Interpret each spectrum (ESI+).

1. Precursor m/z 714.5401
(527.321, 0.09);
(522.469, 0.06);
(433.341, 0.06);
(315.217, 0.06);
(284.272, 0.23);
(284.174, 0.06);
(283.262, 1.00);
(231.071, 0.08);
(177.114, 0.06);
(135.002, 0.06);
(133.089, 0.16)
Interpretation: [M+NH4]+ of C36H72O12; probably CCCCCCCCCCCCCCCC(=O)OCCOCCOCCOCCOCCOCCOCCOCCOCCOCCO or a near isomer. Class: Fatty Acyls. (p = 0.71). Elutes at 511 s.
Chance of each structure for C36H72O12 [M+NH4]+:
  71% CCCCCCCCCCCCCCCC(=O)OCCOCCOCCOCCOCCOCCOCCOCCOCCOCCO
  29% something else
Assigned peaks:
  231.071 C6H15O9+
  283.262 C18H35O2+
  284.174 C11H26NO7+
  315.217 C17H31O5+

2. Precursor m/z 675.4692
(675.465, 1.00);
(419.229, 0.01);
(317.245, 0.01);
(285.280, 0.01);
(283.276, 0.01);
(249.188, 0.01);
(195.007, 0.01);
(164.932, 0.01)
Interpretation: [M+Na]+ of C34H68O11; a weak lead is CCCCCCCCCCCCCCCC(=O)OCCOCCOCCOCCOCCOCCOCCOCCOCCO or something close to it. Class: Fatty Acyls. This ion alone may not settle the call. (p = 0.65). Elutes at 513 s.
Assigned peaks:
  249.188 C16H25O2+
  285.280 C18H37O2+
  419.229 C18H36NaO9+
  675.465 precursor

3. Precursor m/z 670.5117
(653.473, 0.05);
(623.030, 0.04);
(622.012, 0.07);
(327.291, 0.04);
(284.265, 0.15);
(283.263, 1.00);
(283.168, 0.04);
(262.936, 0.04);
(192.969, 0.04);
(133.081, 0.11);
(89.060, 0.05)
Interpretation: [M+NH4]+ of C34H68O11; a weak lead is CCCCCCCCCCCCCCCC(=O)OCCOCCOCCOCCOCCOCCOCCOCCOCCO or something close to it. Class: Fatty Acyls. (p = 0.69). Elutes at 513 s.
Chance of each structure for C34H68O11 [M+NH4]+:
  69% CCCCCCCCCCCCCCCC(=O)OCCOCCOCCOCCOCCOCCOCCOCCOCCO
  31% something else
Assigned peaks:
  89.060 C4H9O2+
  283.263 C18H35O2+
  327.291 C20H39O3+

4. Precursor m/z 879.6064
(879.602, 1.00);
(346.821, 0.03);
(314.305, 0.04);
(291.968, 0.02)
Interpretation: Tentative composition C44H88NaO15+. This ion alone may not settle the call. Elutes at 548 s.

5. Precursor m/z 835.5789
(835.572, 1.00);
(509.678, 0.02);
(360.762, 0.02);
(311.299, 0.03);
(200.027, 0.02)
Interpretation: Ion formula C42H84NaO14+; adduct and structure open. This ion alone may not settle the call. Elutes at 550 s.

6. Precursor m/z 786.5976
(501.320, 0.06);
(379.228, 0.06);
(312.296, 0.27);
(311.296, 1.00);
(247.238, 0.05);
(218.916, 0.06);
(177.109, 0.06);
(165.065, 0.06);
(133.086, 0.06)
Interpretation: [M+NH4]+ of C40H80O13; a weak lead is CCCCCCCCCCCCCCCCCC(=O)OCCOCCOCCOCCOCCOCCOCCOCCOCCOCCOCCO or something close to it. (p = 0.65). Elutes at 553 s.
Chance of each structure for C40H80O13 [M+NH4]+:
  65% CCCCCCCCCCCCCCCCCC(=O)OCCOCCOCCOCCOCCOCCOCCOCCOCCOCCOCCO
  35% something else
Assigned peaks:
  133.086 C6H13O3+
  311.296 C20H39O2+
  379.228 C25H31O3+

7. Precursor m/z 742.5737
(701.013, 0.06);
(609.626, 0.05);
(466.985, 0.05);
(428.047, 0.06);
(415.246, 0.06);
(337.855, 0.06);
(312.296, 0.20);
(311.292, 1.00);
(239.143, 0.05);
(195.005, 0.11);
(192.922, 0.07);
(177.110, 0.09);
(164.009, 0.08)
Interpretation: [M+NH4]+ of C38H76O12; a weak lead is CCCCCCCCCCCCCCCCCC(=O)OCCOCCOCCOCCOCCOCCOCCOCCOCCOCCO or something close to it. Class: Fatty Acyls. (p = 0.64). Elutes at 554 s.
Chance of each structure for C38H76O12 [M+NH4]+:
  64% CCCCCCCCCCCCCCCCCC(=O)OCCOCCOCCOCCOCCOCCOCCOCCOCCOCCO
  36% something else
Assigned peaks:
  239.143 C17H19O+
  311.292 C20H39O2+

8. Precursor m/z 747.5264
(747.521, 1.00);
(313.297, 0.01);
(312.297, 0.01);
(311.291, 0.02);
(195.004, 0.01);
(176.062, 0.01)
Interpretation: Tentative composition C38H76NaO12+. This scan alone may not settle the call. (p = 0.70). Elutes at 555 s.
Chance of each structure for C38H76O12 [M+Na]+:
  26% CCCCCCCCCCCCCCCCCC(=O)OCCOCCOCCOCCOCCOCCOCCOCCOCCOCCO
  74% something else
Assigned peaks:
  311.291 C20H39O2+
  747.521 precursor

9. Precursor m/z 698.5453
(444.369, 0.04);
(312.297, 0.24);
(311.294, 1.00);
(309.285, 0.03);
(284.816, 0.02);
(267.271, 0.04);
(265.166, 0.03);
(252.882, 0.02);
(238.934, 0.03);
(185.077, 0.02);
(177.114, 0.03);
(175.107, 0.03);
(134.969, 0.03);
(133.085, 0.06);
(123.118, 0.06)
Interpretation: [M+NH4]+ of C36H72O11; a weak lead is CCCCCCCCCCCCCCCCCC(=O)OCCOCCOCCOCCOCCOCCOCCOCCOCCO or something close to it. Class: Fatty Acyls. (p = 0.67). Elutes at 557 s.
Chance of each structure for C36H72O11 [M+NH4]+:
  67% CCCCCCCCCCCCCCCCCC(=O)OCCOCCOCCOCCOCCOCCOCCOCCOCCO
  33% something else
Assigned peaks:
  123.118 C9H15+
  133.085 C6H13O3+
  311.294 C20H39O2+

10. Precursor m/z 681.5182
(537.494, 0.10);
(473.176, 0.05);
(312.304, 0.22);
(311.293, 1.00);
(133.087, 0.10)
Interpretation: [M+H]+ of C36H72O11; a weak lead is CCCCCCCCCCCCCCCCCC(=O)OCCOCCOCCOCCOCCOCCOCCOCCOCCO or something close to it. Class: Fatty Acyls. (p = 0.66). Elutes at 557 s.
Chance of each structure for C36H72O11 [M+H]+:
  66% CCCCCCCCCCCCCCCCCC(=O)OCCOCCOCCOCCOCCOCCOCCOCCOCCO
  34% something else
Assigned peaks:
  133.087 C6H13O3+
  311.293 C20H39O2+
  537.494 C34H65O4+

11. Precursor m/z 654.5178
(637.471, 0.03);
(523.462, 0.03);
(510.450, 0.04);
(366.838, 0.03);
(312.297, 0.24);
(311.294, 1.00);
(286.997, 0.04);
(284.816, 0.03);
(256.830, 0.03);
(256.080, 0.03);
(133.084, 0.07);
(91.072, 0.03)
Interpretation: [M+NH4]+ of C34H68O10; probably CCCCCCCCCCCCCCCCCC(=O)OCCOCCOCCOCCOCCOCCOCCOCCO or a near isomer. Class: Fatty Acyls. (p = 0.72). Elutes at 560 s.
Chance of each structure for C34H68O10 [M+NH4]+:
  72% CCCCCCCCCCCCCCCCCC(=O)OCCOCCOCCOCCOCCOCCOCCOCCO
  28% something else
Assigned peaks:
  311.294 C20H39O2+
  510.450 C31H60NO4+

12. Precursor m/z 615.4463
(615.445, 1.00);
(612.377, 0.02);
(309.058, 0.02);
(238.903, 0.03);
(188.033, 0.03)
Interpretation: Ion formula C32H64NaO9+; adduct and structure open. This ion alone may not settle the call. Elutes at 560 s.

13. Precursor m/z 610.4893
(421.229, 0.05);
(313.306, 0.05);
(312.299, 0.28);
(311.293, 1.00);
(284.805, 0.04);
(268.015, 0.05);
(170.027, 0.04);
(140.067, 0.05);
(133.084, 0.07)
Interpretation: [M+NH4]+ of C32H64O9; a weak lead is CCCCCCCCCCCCCCCCCC(=O)OCCOCCOCCOCCOCCOCCOCCO or something close to it. Class: Fatty Acyls. (p = 0.56). Elutes at 561 s.
Chance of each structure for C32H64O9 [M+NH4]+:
  56% CCCCCCCCCCCCCCCCCC(=O)OCCOCCOCCOCCOCCOCCOCCO
  44% something else
Assigned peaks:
  311.293 C20H39O2+

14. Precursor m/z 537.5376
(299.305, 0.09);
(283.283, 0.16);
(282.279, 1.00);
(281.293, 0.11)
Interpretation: [M+H]+ of C34H68N2O2; a weak lead is N-[2-(hexadecanoylamino)ethyl]hexadecanamide, CCCCCCCCCCCCCCCC(=O)NCCNC(=O)CCCCCCCCCCCCCCC or something close to it. Class: Fatty Acyls. (p = 0.68). Elutes at 582 s.
Chance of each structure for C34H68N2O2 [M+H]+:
  68% N-[2-(hexadecanoylamino)ethyl]hexadecanamide, CCCCCCCCCCCCCCCC(=O)NCCNC(=O)CCCCCCCCCCCCCCC
  32% something else
Assigned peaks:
  281.293 C18H37N2+
  282.279 C18H36NO+
  299.305 C18H39N2O+

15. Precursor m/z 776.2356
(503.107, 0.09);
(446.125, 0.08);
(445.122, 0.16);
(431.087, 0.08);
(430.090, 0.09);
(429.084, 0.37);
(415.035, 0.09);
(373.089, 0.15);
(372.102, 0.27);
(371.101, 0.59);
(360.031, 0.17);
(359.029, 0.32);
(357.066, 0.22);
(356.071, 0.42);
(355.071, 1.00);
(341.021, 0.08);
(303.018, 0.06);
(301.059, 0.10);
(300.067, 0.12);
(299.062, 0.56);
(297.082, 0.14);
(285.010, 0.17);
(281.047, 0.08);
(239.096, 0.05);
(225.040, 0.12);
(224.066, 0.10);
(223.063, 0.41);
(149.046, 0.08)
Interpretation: Likely siloxane background ion. (p = 0.95). Elutes at 626 s.

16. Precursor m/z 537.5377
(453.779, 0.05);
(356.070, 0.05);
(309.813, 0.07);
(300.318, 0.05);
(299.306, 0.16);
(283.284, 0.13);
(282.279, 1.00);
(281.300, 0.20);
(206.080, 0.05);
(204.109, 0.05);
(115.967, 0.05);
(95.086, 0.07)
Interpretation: [M+H]+ of C34H68N2O2; a weak lead is N-[2-(hexadecanoylamino)ethyl]hexadecanamide, CCCCCCCCCCCCCCCC(=O)NCCNC(=O)CCCCCCCCCCCCCCC or something close to it. Class: Fatty Acyls. This scan alone may not settle the call. (p = 0.59). Elutes at 648 s.
Chance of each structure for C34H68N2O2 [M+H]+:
  59% N-[2-(hexadecanoylamino)ethyl]hexadecanamide, CCCCCCCCCCCCCCCC(=O)NCCNC(=O)CCCCCCCCCCCCCCC
  41% something else
Assigned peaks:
  95.086 C7H11+
  282.279 C18H36NO+
  299.306 C18H39N2O+

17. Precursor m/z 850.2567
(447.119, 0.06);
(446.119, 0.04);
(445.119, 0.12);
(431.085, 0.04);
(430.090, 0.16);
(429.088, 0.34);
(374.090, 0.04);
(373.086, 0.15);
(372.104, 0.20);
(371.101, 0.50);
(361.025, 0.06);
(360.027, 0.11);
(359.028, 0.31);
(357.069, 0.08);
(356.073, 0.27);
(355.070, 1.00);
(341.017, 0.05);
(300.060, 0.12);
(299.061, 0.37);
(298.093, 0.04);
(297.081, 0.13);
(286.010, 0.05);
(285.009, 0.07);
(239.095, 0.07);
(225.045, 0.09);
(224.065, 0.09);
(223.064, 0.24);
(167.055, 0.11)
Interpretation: Likely siloxane background ion. (p = 0.95). Elutes at 663 s.

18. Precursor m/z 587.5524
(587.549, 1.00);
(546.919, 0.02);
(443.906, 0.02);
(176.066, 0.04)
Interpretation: Tentative composition C36H72N2NaO2+. This ion alone may not settle the call. Elutes at 783 s.

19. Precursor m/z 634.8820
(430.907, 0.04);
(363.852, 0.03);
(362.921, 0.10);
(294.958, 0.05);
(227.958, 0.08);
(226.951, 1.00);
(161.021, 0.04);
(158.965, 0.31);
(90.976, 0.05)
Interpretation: Likely inorganic or metal-containing ion. (p = 0.80). Elutes at 793 s.

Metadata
Instrument: maXis
Sample metadata: time: 3 h; treatment: Cholic acid; setting: bioreactor
Study: Bile Acid Bioreactor Samples
